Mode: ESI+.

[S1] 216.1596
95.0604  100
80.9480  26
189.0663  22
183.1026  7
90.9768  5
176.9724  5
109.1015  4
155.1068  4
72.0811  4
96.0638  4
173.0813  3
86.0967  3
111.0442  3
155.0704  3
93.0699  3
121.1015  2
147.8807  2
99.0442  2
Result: Best ion formula, uncertain: C11H22NO3+. Some main peaks are unassigned, so the spectrum may be mixed. Retention 147 s.

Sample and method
This injection: a blank or control run
